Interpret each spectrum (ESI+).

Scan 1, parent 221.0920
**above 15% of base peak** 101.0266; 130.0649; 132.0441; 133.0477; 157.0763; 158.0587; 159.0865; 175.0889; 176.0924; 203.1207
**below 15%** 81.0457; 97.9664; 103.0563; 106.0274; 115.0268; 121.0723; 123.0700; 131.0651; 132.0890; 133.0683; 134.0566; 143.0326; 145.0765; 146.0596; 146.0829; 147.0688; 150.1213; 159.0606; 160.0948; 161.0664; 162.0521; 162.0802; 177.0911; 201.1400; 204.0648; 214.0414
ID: Ion C11H13N2O3+, likely [M+H]+ of C11H12N2O3; structure open. (p = 0.83). RT = 1.8 min.
Chance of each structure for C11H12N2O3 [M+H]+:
- 0.15 2-hydroxy-tryptophan, NC(Cc1c(O)[nH]c2ccccc12)C(=O)O
- 0.07 Oxindolylalanine, NC(CC1C(=O)Nc2ccccc21)C(=O)O
- 0.78 not listed
Fragment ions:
- 81.0457 C4H5N2+ (loss of C7H8O3)
- 130.0649 C9H8N+ (loss of C2H5NO3)
- 132.0441 C8H6NO+ (loss of C3H7NO2)
- 145.0765 C9H9N2+ (loss of C2H4O3)
- 146.0596 C9H8NO+ (loss of C2H5NO2)
- 146.0829 C9H10N2+•
- 147.0688 C9H9NO+•
- 157.0763 C10H9N2+ (loss of CH2O2 + H2O)
- 158.0587 C10H8NO+ (loss of CH5NO2)
- 204.0648 C11H10NO3+ (loss of NH3)

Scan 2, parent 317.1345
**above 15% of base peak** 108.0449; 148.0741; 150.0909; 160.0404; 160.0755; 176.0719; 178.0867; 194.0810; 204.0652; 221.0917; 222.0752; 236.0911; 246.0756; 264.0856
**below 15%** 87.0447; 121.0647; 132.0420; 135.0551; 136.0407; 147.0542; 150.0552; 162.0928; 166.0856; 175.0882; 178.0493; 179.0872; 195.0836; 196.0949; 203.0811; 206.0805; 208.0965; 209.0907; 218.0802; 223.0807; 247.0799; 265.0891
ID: Tentative composition C13H21N2O7+. (p = 0.61). RT = 1.9 min.
Fragment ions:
- 87.0447 C4H7O2+
- 108.0449 C6H6NO+
- 121.0647 C8H9O+ (loss of C5H12N2O6)
- 135.0551 C7H7N2O+ (loss of C6H14O6)
- 147.0542 C8H7N2O+ (loss of C5H14O6)
- 150.0552 C8H8NO2+ (loss of C5H13NO5)
- 150.0909 C9H12NO+ (loss of C4H9NO6)
- 160.0404 C9H6NO2+ (loss of C4H15NO5)
- 160.0755 C10H10NO+ (loss of C3H11NO6)
- 166.0856 C9H12NO2+ (loss of C4H9NO5)
- 178.0867 C10H12NO2+ (loss of C3H9NO5)
- 194.0810 C10H12NO3+ (loss of C3H9NO4)
- 203.0811 C11H11N2O2+ (loss of C2H10O5)
- 204.0652 C11H10NO3+ (loss of C2H11NO4)
- 206.0805 C11H12NO3+ (loss of C2H9NO4)
- 208.0965 C11H14NO3+ (loss of C2H7NO4)
- 209.0907 C10H13N2O3+ (loss of C3H8O4)
- 218.0802 C12H12NO3+ (loss of CH9NO4)
- 221.0917 C11H13N2O3+ (loss of C2H8O4)
- 222.0752 C11H12NO4+ (loss of C2H9NO3)
- 236.0911 C12H14NO4+ (loss of CH7NO3)
- 246.0756 C13H12NO4+ (loss of H9NO3)
- 264.0856 C13H14NO5+ (loss of 2 H2O + NH3)

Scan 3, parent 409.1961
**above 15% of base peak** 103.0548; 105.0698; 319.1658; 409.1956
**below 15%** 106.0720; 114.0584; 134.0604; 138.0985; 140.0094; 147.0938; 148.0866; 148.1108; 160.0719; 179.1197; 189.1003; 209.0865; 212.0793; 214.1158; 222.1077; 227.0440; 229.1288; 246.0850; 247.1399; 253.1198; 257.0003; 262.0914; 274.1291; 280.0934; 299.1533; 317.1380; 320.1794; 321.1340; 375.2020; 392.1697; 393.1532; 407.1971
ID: Mass differences fit NH3 to 392.1697. By mass alone: 105.0698 C8H9+, 103.0548 C8H7+. No confident formula. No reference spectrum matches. RT = 2.2 min

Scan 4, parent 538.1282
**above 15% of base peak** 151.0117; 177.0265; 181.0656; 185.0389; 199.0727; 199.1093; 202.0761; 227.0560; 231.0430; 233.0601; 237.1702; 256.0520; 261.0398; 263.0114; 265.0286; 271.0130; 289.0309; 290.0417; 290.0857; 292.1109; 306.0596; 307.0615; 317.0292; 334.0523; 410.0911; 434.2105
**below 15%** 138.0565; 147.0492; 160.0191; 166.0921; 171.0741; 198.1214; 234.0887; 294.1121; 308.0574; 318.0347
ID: No confident formula. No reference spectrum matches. RT = 2.2 min

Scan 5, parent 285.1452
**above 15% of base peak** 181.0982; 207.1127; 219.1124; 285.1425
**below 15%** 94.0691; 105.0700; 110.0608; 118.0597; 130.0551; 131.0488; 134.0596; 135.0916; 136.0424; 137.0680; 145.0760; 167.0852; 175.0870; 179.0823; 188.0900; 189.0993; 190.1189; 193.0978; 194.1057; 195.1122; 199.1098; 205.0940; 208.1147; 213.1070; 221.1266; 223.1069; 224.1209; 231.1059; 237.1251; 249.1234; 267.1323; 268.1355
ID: Tentative composition C13H21N2O5+. A better scan would help confirm this. (p = 0.51). RT = 2.4 min.
Fragment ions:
- 105.0700 C8H9+ (loss of C5H12N2O5)
- 110.0608 C6H8NO+ (loss of C7H13NO4)
- 131.0488 C9H7O+ (loss of C4H14N2O4)
- 134.0596 C8H8NO+ (loss of C5H13NO4)
- 135.0916 C8H11N2+ (loss of C5H10O5)
- 145.0760 C9H9N2+ (loss of C4H12O5)
- 175.0870 C10H11N2O+ (loss of C3H10O4)
- 179.0823 C9H11N2O2+ (loss of C4H10O3)
- 181.0982 C9H13N2O2+ (loss of C4H8O3)
- 193.0978 C10H13N2O2+ (loss of C3H8O3)
- 194.1057 C10H14N2O2+•
- 195.1122 C10H15N2O2+ (loss of C3H6O3)
- 207.1127 C11H15N2O2+ (loss of C2H6O3)
- 219.1124 C12H15N2O2+ (loss of CH6O3)
- 221.1266 C12H17N2O2+ (loss of CH2O2 + H2O)
- 223.1069 C11H15N2O3+ (loss of C2H6O2)
- 249.1234 C13H17N2O3+ (loss of 2 H2O)
- 267.1323 C13H19N2O4+ (loss of H2O)
- 285.1425 C13H21N2O5+ precursor

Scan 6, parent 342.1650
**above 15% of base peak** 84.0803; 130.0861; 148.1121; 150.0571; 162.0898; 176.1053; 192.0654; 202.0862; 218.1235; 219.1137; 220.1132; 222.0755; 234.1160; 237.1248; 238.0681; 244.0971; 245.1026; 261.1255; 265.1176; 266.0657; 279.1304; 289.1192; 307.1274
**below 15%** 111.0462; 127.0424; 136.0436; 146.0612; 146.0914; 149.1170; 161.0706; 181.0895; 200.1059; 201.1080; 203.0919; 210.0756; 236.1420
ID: Tentative composition C15H24N3O6+. (p = 0.61). RT = 2.5 min.
Fragment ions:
- 84.0803 C5H10N+
- 127.0424 C9H5N+•
- 130.0861 C6H12NO2+
- 146.0612 C9H8NO+ (loss of C6H16N2O5)
- 146.0914 C5H12N3O2+ (loss of C10H12O4)
- 148.1121 C10H14N+ (loss of C5H10N2O6)
- 161.0706 C9H9N2O+ (loss of C6H15NO5)
- 181.0895 C13H11N+•
- 192.0654 C10H10NO3+ (loss of C5H14N2O3)
- 200.1059 C13H14NO+ (loss of C2H10N2O5)
- 202.0862 C12H12NO2+ (loss of C3H12N2O4)
- 210.0756 C10H12NO4+ (loss of C5H12N2O2)
- 219.1137 C12H15N2O2+ (loss of C3H9NO4)
- 222.0755 C11H12NO4+ (loss of C4H12N2O2)
- 236.1420 C14H20O3+•
- 237.1248 C12H17N2O3+ (loss of C3H7NO3)
- 244.0971 C14H14NO3+ (loss of CH10N2O3)
- 245.1026 C11H17O6+ (loss of C4H7N3)
- 265.1176 C13H17N2O4+ (loss of C2H7NO2)
- 289.1192 C15H17N2O4+ (loss of 2 H2O + NH3)
- 307.1274 C15H19N2O5+ (loss of H2O + NH3)

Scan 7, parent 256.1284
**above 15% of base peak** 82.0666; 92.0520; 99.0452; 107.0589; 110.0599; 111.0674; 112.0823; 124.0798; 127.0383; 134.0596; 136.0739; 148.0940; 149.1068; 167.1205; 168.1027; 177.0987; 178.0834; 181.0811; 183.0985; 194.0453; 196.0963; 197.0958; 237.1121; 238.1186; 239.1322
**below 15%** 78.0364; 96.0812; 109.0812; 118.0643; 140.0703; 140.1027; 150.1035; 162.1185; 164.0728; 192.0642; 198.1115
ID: Mass differences fit H2O to 238.1186. Formula candidates: C11H18N3O4+ 0.79. Top candidate: [M+H]+ of C11H17N3O4. Assuming C11H18N3O4+: fragments: 238.1186 C11H16N3O3+, 198.1115 C10H16NO3+, 196.0963 C10H14NO3+, 192.0642 C10H10NO3+, 178.0834 C5H12N3O4+, 168.1027 C9H14NO2+, 149.1068 C9H13N2+, 140.0703 C7H10NO2+, 134.0596 C8H8NO+, 127.0383 C6H7O3+, 118.0643 C8H8N+, 110.0599 C6H8NO+, 99.0452 C5H7O2+, 96.0812 C6H10N+. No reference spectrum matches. RT = 2.5 min

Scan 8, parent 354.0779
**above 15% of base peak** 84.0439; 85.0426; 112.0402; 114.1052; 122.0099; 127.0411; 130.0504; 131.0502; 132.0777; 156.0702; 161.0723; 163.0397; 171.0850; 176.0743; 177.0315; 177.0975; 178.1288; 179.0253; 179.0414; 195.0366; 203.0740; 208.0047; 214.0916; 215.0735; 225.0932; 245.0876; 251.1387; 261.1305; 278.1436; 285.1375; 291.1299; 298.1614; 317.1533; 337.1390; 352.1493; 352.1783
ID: By mass alone: 130.0504 C5H8NO3+, 112.0402 C5H6NO2+, 84.0439 C4H6NO+. No confident formula. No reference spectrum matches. RT = 2.5 min

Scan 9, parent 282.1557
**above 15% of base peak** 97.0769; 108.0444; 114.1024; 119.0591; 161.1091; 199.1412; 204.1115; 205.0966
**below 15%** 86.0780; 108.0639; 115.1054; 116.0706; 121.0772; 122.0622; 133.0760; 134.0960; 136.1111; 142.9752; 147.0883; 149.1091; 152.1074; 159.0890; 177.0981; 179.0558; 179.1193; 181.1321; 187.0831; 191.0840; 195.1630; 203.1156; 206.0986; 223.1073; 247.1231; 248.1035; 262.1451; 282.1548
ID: By mass alone: 134.0960 C9H12N+, 116.0706 C5H10NO2+, 97.0769 C5H9N2+. Formula candidates: C12H20N5O3+ 0.15. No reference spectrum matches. RT = 2.6 min

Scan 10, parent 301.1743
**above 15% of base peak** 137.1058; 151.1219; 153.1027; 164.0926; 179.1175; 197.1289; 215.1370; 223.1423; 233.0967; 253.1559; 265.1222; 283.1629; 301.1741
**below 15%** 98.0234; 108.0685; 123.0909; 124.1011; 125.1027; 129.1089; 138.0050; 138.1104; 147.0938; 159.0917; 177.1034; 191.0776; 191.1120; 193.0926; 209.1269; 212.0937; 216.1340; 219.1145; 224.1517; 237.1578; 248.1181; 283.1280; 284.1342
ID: Mass differences fit H2O to 283.1629, CH2O2 + H2O to 237.1578. By mass alone: 153.1027 C8H13N2O+, 98.0234 C4H4NO2+. No confident formula. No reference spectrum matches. RT = 2.6 min

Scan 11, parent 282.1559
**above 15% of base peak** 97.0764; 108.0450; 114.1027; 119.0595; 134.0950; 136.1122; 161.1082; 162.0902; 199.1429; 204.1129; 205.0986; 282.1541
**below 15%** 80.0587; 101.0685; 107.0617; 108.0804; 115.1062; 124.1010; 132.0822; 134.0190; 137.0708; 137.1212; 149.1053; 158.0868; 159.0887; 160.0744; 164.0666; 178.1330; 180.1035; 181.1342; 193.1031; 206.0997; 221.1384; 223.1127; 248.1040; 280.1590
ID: By mass alone: 136.1122 C9H14N+, 108.0804 C7H10N+, 97.0764 C5H9N2+. No confident formula. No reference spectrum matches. RT = 2.7 min

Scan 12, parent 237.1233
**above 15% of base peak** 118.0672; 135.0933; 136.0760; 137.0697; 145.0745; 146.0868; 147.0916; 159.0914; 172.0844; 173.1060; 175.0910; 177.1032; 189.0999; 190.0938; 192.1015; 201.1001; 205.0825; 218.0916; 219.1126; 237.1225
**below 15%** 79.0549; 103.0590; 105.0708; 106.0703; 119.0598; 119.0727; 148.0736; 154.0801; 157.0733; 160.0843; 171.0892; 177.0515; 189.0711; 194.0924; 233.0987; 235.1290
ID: Ion C12H17N2O3+, likely [M+H]+ of C12H16N2O3; structure open. RT = 2.8 min

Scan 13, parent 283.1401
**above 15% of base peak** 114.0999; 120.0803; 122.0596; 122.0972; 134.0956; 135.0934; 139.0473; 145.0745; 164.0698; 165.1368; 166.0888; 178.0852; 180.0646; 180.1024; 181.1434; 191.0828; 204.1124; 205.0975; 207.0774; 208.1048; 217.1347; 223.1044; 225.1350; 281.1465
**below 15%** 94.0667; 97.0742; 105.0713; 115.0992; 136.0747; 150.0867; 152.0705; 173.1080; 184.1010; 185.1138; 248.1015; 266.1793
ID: Mass differences fit H2O + NH3 to 248.1015. By mass alone: 122.0972 C8H12N+, 120.0803 C8H10N+. No confident formula. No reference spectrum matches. RT = 2.8 min

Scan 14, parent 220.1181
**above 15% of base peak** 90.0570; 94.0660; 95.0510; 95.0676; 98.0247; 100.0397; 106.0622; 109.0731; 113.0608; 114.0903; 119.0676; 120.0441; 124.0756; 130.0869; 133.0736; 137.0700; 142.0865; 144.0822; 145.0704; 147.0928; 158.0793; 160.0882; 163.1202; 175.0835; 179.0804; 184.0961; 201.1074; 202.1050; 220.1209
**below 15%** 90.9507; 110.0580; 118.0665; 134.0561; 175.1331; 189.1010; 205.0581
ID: Tentative composition C9H18NO5+. RT = 3.0 min

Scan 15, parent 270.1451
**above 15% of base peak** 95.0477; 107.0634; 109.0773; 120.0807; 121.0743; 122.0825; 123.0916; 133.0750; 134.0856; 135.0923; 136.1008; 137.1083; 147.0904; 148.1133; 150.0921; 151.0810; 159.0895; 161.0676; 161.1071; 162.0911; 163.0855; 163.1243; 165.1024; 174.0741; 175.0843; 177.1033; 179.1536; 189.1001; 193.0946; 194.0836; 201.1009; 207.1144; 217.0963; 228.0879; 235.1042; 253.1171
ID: Tentative composition C12H20N3O4+. A better scan would help confirm this. (p = 0.87). RT = 3.0 min.
Fragment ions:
- 95.0477 C4H5N3+•
- 120.0807 C8H10N+ (loss of C4H10N2O4)
- 122.0825 C7H10N2+•
- 123.0916 C7H11N2+ (loss of C5H9NO4)
- 133.0750 C8H9N2+ (loss of C4H11NO4)
- 135.0923 C8H11N2+ (loss of C4H9NO4)
- 137.1083 C8H13N2+ (loss of C4H7NO4)
- 147.0904 C9H11N2+ (loss of C3H9NO4)
- 150.0921 C9H12NO+ (loss of C3H8N2O3)
- 161.1071 C10H13N2+ (loss of C2H7NO4)
- 162.0911 C10H12NO+ (loss of C2H8N2O3)
- 163.0855 C9H11N2O+ (loss of C3H9NO3)
- 165.1024 C9H13N2O+ (loss of C3H7NO3)
- 177.1033 C10H13N2O+ (loss of C2H7NO3)
- 179.1536 C11H19N2+ (loss of CHNO4)
- 217.0963 C12H13N2O2+ (loss of 2 H2O + NH3)
- 253.1171 C12H17N2O4+ (loss of NH3)

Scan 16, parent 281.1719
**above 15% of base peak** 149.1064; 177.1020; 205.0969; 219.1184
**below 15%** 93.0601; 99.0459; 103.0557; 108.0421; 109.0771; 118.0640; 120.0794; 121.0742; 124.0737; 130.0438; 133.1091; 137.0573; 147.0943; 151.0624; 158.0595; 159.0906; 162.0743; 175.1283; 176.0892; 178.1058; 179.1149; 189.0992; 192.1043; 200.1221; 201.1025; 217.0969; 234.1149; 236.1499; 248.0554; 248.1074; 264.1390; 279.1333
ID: Mass differences fit CH3NO to 236.1499. No confident formula. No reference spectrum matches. RT = 3.0 min

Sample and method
Organism or sample type: Solanum tuberosum
MS platform: maXis Impact
Method: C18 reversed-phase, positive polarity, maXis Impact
Material: potato tuber
Flesh color: White
Treatment: Fries
Strain: Atlantic
Dataset: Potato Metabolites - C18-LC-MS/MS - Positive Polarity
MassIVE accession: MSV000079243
